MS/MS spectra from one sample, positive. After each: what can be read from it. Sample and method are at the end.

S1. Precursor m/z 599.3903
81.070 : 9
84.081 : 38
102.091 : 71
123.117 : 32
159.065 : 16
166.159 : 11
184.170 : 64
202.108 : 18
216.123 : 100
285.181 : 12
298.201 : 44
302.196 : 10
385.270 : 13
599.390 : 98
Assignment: Ranked ion formulas (unconfirmed): C31H55N2O9+ 0.65. Under C31H55N2O9+: fragment formulas: 385.270 C20H37N2O5+, 302.196 C15H28NO5+, 298.201 C16H28NO4+, 285.181 C14H25N2O4+, 216.123 C10H18NO4+, 202.108 C9H16NO4+, 184.170 C11H22NO+, 166.159 C11H20N+, 159.065 C7H11O4+, 123.117 C9H15+, 102.091 C5H12NO+, 84.081 C5H10N+, 81.070 C6H9+. RT 17 s.

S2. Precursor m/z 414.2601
84.081 : 25 [C5H10N+]
86.097 : 20 [C5H12N+]
93.070 : 19 [C7H9+]
95.049 : 26 [C6H7O+]
95.086 : 18 [C7H11+]
107.086 : 15 [C8H11+]
119.086 : 17 [C9H11+]
121.065 : 27 [C8H9O+]
156.102 : 58 [C8H14NO2+]
184.097 : 100 [C9H14NO3+]
219.063 : 25 [C10H9N3O3+•]
297.181 : 46 [C15H25N2O4+ (C5H11NO2 lost)]
373.199 : 34
397.240 : 15
Assignment: Tentative composition C20H36N3O6+. Estimated probability 0.57. RT 238 s.

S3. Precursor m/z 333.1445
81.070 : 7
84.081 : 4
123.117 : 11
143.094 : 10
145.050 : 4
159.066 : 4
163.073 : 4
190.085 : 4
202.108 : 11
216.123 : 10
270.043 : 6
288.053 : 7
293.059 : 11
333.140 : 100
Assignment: Small ions: 145.050 C6H9O4+, 123.117 C9H15+, 84.081 C5H10N+, 81.070 C6H9+. RT 212 s.

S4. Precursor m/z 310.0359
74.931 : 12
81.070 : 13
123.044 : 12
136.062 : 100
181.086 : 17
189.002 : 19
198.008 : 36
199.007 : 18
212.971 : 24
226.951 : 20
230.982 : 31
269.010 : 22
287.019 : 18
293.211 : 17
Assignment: Probably not a sample metabolite as such: iron adduct ion, FeC12H16NO5+. A better scan would help confirm this. Estimated probability 0.72. RT 67 s.

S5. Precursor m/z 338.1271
85.065 : 41 [C5H9O+]
93.070 : 33 [C7H9+]
121.065 : 27 [C8H9O+]
122.055 : 100
123.058 : 42
135.081 : 36 [C9H11O+]
139.039 : 25 [C7H7O3+ (C6H17NO4S lost)]
139.075 : 27 [C8H11O2+ (C5H13NO5S lost)]
153.091 : 32 [C9H13O2+ (C4H11NO5S lost)]
163.075 : 28 [C10H11O2+ (C3H13NO5S lost)]
181.086 : 93 [C10H13O3+ (C3H11NO4S lost)]
199.097 : 37 [C10H15O4+ (C3H9NO3S lost)]
220.095 : 19
240.967 : 40
Assignment: Ion C13H24NO7S+, likely [M+NH4]+ of C13H20O7S; structure open. Estimated probability 0.96. RT 176 s.

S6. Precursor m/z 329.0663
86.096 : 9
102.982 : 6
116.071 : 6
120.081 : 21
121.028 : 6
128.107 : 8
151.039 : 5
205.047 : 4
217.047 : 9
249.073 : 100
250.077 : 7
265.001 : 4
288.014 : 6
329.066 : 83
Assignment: Small ions: 128.107 C7H14NO+, 120.081 C8H10N+, 116.071 C5H10NO2+, 86.096 C5H12N+. RT 133 s.

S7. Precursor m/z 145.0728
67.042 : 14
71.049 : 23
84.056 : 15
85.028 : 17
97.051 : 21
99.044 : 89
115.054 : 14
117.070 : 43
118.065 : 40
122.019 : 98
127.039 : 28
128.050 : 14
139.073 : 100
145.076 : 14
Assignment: Small ions: 99.044 C5H7O2+, 97.051 C3H5N4+, 85.028 C4H5O2+, 84.056 C3H6N3+, 71.049 C4H7O+. RT 38 s.

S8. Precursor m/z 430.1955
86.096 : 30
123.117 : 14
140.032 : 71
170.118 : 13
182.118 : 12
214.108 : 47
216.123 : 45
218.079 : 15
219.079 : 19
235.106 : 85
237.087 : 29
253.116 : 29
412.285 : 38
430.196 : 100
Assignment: Small ions: 170.118 C9H16NO2+, 123.117 C9H15+, 86.096 C5H12N+. RT 216 s.

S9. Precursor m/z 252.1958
57.070 : 4
70.065 : 22 [C4H8N+ (C11H18O2 lost)]
81.070 : 6 [C6H9+ (C9H17NO2 lost)]
95.086 : 6 [C7H11+ (C8H15NO2 lost)]
96.044 : 16 [C5H6NO+ (C10H20O lost)]
109.101 : 5 [C8H13+ (C7H13NO2 lost)]
117.055 : 4
126.091 : 82 [C7H12NO+ (C8H14O lost)]
136.062 : 100
144.066 : 9
192.076 : 4
208.064 : 4
234.185 : 6 [C15H24NO+ (H2O lost)]
252.196 : 47 [precursor]
Assignment: Tentative composition C15H26NO2+. Estimated probability 0.83. RT 21 s.

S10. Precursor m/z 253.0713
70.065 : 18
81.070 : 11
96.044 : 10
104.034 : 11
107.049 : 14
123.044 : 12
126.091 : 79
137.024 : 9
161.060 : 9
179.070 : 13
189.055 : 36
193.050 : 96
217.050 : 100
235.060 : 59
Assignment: Losses from the precursor: H2O to 235.060, 2 H2O to 217.050, C2H4O2 to 193.050, CH2O2 + H2O to 189.055. Small ions: 123.044 C7H7O2+, 107.049 C7H7O+, 104.034 C3H6NO3+, 96.044 C5H6NO+, 81.070 C6H9+, 70.065 C4H8N+. RT 139 s.

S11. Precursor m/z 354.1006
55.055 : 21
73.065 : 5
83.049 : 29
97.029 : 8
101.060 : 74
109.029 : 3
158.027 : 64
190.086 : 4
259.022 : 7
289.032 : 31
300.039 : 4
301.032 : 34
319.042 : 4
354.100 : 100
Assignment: Small ions: 101.060 C5H9O2+, 97.029 C5H5O2+, 83.049 C5H7O+, 73.065 C4H9O+, 55.055 C4H7+. RT 102 s.

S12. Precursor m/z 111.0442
55.018 : 11 [C3H3O+ (C3H4O lost)]
55.055 : 24 [C4H7+ (C2O2 lost)]
65.039 : 13 [C5H5+ (CH2O2 lost)]
67.054 : 24 [C5H7+ (CO2 lost)]
68.050 : 12
69.034 : 4 [C4H5O+ (C2H2O lost)]
69.070 : 5
83.049 : 46 [C5H7O+ (CO lost)]
87.004 : 31
88.004 : 4
93.034 : 25 [C6H5O+ (H2O lost)]
93.070 : 8
96.009 : 4
111.044 : 100 [precursor]
Assignment: Ion C6H7O2+, likely [M+H]+ of C6H6O2; structure open. Estimated probability 0.90. RT 200 s.

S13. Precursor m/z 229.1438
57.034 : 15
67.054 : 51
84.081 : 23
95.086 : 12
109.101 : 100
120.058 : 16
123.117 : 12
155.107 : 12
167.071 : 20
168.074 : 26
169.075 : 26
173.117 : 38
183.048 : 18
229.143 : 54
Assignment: Small ions: 173.117 C9H17O3+, 155.107 C9H15O2+, 123.117 C9H15+, 109.101 C8H13+, 95.086 C7H11+, 84.081 C5H10N+, 67.054 C5H7+, 57.034 C3H5O+. RT 167 s.

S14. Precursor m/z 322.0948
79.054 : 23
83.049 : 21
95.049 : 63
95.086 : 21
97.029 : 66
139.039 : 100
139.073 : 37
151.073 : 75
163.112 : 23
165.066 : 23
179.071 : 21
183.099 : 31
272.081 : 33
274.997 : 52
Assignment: Small ions: 163.112 C11H15O+, 139.039 C7H7O3+, 97.029 C5H5O2+, 95.086 C7H11+, 95.049 C6H7O+, 83.049 C5H7O+, 79.054 C6H7+. RT 51 s.

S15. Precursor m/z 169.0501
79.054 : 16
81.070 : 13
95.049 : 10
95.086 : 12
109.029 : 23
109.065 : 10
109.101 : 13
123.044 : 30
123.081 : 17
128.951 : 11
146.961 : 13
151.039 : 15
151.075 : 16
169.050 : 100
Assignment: Losses from the precursor: H2O to 151.039, CH2O2 to 123.044, C2H4O2 to 109.029, C2H2O3 to 95.049. Small ions: 123.044 C7H7O2+, 109.065 C7H9O+, 109.029 C6H5O2+, 95.049 C6H7O+, 81.070 C6H9+, 79.054 C6H7+. RT 181 s.

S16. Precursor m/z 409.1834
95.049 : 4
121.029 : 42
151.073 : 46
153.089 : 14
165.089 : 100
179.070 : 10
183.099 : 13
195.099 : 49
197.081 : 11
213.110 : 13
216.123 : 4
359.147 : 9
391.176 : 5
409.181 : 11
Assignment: Ranked ion formulas (unconfirmed): C19H30NaO8+ 0.38. RT 192 s.

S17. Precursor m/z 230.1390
57.034 : 10 [C3H5O+ (C8H15NO3 lost)]
71.049 : 9 [C4H7O+ (C7H13NO3 lost)]
72.081 : 10 [C4H10N+ (C7H10O4 lost)]
84.081 : 100 [C5H10N+ (C6H10O4 lost)]
99.044 : 16 [C5H7O2+ (C6H13NO2 lost)]
109.029 : 9 [C6H5O2+ (C5H15NO2 lost)]
109.101 : 11 [C8H13+ (C3H7NO4 lost)]
111.044 : 25 [C6H7O2+ (C5H13NO2 lost)]
117.055 : 10 [C5H9O3+ (C6H11NO lost)]
121.029 : 9 [C7H5O2+ (C4H15NO2 lost)]
130.086 : 67 [C6H12NO2+ (C5H8O2 lost)]
139.039 : 9
151.073 : 14
230.139 : 84 [precursor]
Assignment: Ion C11H20NO4+, likely [M+H]+ of C11H19NO4; structure open. Estimated probability 0.78. RT 85 s.

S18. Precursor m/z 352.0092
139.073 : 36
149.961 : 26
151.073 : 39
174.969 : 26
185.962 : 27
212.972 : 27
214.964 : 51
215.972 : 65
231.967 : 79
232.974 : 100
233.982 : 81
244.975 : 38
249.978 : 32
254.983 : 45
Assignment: Reads as inorganic or metal-containing ion. Estimated probability 0.80. RT 20 s.

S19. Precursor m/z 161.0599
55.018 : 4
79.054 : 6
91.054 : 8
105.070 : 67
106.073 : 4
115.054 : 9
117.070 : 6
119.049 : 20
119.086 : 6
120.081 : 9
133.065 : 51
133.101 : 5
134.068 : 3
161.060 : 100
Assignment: Losses from the precursor: CO to 133.065, C2H2O to 119.049, CH2O2 to 115.054. Ranked ion formulas (unconfirmed): C10H9O2+ 0.94. Under C10H9O2+: fragment formulas: 133.065 C9H9O+, 119.049 C8H7O+, 117.070 C9H9+, 115.054 C9H7+, 105.070 C8H9+, 91.054 C7H7+, 79.054 C6H7+, 55.018 C3H3O+. RT 234 s.

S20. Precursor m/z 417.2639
81.070 : 42 [C6H9+]
83.049 : 41 [C5H7O+]
93.070 : 35 [C7H9+]
95.086 : 38 [C7H11+]
107.086 : 40 [C8H11+]
119.086 : 33 [C9H11+]
121.101 : 29
123.081 : 38 [C8H11O+]
133.101 : 37 [C10H13+]
134.097 : 43
139.112 : 32 [C9H15O+]
381.242 : 56 [C25H33O3+ (2 H2O lost)]
399.253 : 84 [C25H35O4+ (H2O lost)]
417.265 : 100 [precursor]
Assignment: Ion C25H37O5+, likely [M+H]+ of C25H36O5; structure open. A better scan would help confirm this. Estimated probability 0.78. RT 194 s.

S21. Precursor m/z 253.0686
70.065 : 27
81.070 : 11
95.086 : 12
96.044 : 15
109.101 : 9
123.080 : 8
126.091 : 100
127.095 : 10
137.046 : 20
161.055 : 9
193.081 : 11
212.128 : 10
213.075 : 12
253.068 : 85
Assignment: Small ions: 137.046 C5H5N4O+, 96.044 C5H6NO+, 95.086 C7H11+, 81.070 C6H9+, 70.065 C4H8N+. RT 36 s.

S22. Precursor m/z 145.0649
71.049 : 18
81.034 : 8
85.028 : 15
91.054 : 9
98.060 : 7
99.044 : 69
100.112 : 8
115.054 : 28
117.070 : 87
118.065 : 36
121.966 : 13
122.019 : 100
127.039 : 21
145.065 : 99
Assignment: Composition C10H9O+; not identified further. RT 78 s.

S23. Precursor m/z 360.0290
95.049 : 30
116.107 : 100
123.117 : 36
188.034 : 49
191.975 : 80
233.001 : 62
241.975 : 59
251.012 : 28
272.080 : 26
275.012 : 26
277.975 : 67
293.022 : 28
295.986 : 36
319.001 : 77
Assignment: Small ions: 123.117 C9H15+, 116.107 C6H14NO+, 95.049 C6H7O+. RT 86 s.

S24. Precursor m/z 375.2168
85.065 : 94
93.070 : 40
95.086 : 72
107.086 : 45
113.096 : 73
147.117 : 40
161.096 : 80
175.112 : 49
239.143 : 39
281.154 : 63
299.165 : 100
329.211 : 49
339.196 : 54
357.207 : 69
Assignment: Losses from the precursor: H2O to 357.207, 2 H2O to 339.196, CH2O2 to 329.211. Small ions: 147.117 C11H15+, 113.096 C7H13O+, 107.086 C8H11+, 95.086 C7H11+, 93.070 C7H9+, 85.065 C5H9O+. RT 225 s.

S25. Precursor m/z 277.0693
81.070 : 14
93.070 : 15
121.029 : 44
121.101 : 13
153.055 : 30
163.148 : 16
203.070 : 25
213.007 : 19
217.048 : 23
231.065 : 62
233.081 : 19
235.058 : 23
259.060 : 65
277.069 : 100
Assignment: Losses from the precursor: C2H2O to 235.058, C2H4O2 to 217.048. Small ions: 153.055 C8H9O3+, 93.070 C7H9+, 81.070 C6H9+. Ranked ion formulas (unconfirmed): C9H14ClN4O4+ 0.10. RT 143 s.

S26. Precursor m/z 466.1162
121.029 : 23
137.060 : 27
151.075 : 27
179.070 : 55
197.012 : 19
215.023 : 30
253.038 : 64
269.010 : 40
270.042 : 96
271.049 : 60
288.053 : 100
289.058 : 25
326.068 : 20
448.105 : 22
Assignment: Reads as metal adduct ion. Estimated probability 0.58. RT 60 s.

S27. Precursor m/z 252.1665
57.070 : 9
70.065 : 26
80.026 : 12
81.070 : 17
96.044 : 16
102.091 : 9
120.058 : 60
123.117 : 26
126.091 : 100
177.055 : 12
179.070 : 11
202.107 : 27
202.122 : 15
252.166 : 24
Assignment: Small ions: 126.091 C7H12NO+, 123.117 C9H15+, 102.091 C5H12NO+, 81.070 C6H9+, 70.065 C4H8N+. RT 151 s.

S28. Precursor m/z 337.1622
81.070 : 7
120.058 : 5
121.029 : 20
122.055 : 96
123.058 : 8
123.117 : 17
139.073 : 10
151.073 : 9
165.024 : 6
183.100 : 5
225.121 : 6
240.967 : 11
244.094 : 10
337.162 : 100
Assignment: Tentative composition C16H26NaO6+. Another ion of the same compound would help confirm this. RT 172 s.

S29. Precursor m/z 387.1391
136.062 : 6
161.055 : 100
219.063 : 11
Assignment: Small ions: 136.062 C5H6N5+. Ranked ion formulas (unconfirmed): C15H20N6NaO5+ 0.12. RT 153 s.

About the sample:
Source: Alternaria
Instrument: Q Exactive
Material: fungal culture extract
Time: 3 weeks
Extract: ethyl acetate
Method: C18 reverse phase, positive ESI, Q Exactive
Dataset: Chemical and Genetic Fungal Diversity
Keywords: LCMS, ALTERNARIA
